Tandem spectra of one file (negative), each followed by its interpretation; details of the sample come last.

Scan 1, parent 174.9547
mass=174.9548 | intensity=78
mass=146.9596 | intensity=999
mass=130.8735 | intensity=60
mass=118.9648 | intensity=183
Reads as calcium adduct ion (CaC3H3O6-). Estimated probability 0.89. Eluted at 725 s. CE 30.

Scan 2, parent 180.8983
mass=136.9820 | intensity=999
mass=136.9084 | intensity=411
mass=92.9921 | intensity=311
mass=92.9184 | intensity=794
Likely inorganic or metal-containing ion. Estimated probability 0.80. The spectrum may be mixed. Eluted at 725 s. CE 30.

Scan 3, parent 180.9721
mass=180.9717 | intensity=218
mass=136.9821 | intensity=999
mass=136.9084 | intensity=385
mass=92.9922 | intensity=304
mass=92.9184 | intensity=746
Likely inorganic or metal-containing ion. Estimated probability 0.80. Eluted at 726 s. CE 30.

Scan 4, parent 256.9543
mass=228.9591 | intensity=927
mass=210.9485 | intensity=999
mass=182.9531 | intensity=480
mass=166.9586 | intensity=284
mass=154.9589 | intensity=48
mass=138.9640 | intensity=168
Likely inorganic or metal-containing ion. Estimated probability 0.80. Eluted at 726 s. CE 30.

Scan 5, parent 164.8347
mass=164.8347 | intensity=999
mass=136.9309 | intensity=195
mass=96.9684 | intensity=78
Likely inorganic or metal-containing ion. A better scan would help confirm this. Estimated probability 0.75. Eluted at 726 s. CE 30.

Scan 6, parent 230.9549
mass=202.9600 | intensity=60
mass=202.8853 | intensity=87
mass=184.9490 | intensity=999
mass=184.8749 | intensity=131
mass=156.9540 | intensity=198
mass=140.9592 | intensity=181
Likely inorganic or metal-containing ion. Estimated probability 0.80. Eluted at 727 s. CE 30.

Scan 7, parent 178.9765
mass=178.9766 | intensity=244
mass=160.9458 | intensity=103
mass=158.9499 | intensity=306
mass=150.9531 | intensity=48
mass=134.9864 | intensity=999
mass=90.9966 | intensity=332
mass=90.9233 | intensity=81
Likely inorganic or metal-containing ion. Estimated probability 0.80. Eluted at 727 s. CE 30.

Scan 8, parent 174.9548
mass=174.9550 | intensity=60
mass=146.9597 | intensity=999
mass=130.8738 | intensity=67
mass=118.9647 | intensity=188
Reads as calcium adduct ion (CaC3H3O6-). Estimated probability 0.89. Eluted at 728 s. CE 30.

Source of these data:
Source: Homo sapiens
MS platform: Thermo Q Exactive Plus Orbitrap
Study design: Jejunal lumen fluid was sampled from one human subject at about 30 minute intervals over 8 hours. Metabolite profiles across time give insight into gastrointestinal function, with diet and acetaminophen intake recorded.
Time: time point 20
Material: jejunum lumen supernatant
Method: HILIC, negative mode
Sample metadata: factor: Time point 20
Dataset: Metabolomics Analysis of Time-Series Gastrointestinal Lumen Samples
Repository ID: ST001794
